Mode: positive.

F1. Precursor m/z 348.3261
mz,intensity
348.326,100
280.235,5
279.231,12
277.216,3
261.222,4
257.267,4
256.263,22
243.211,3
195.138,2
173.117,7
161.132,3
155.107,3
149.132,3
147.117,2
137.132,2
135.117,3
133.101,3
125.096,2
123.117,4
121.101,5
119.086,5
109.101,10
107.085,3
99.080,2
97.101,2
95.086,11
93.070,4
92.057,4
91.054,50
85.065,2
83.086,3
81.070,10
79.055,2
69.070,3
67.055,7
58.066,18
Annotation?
Ion C23H42NO+, likely [M]+ of C23H42NO; structure open. Class: Benzene and substituted derivatives. Eluted at 4.4 min.
Chance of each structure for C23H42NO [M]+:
- C[N+](C)(CCCCCCCCCCCCCCO)Cc1ccccc1 (in silico): 15%
- something else: 85%
Peaks:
- 348.326 = precursor
- 261.222 = C18H29O+ (loss of C5H13N)
- 256.263 = C16H34NO+ (loss of C7H8)
- 161.132 = C12H17+ (loss of C11H25NO)
- 149.132 = C11H17+ (loss of C12H25NO)
- 147.117 = C11H15+
- 135.117 = C10H15+
- 125.096 = C8H13O+
- 123.117 = C9H15+
- 119.086 = C9H11+
- 109.101 = C8H13+
- 107.085 = C8H11+
- 95.086 = C7H11+
- 93.070 = C7H9+
- 91.054 = C7H7+
- 85.065 = C5H9O+
- 83.086 = C6H11+
- 81.070 = C6H9+
- 79.055 = C6H7+
- 69.070 = C5H9+
- 67.055 = C5H7+
- 58.066 = C3H8N+

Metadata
Sample origin: Mus musculus
Instrument: Q Exactive
Study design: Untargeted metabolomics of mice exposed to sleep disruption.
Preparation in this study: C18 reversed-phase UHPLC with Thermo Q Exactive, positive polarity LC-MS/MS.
Sample: treatment: sleep disruption (group not specified); method: C18 reversed-phase UHPLC, positive mode, Q Exactive; strain: C57BL/6N
Study: ONR MouseStudy
Accession: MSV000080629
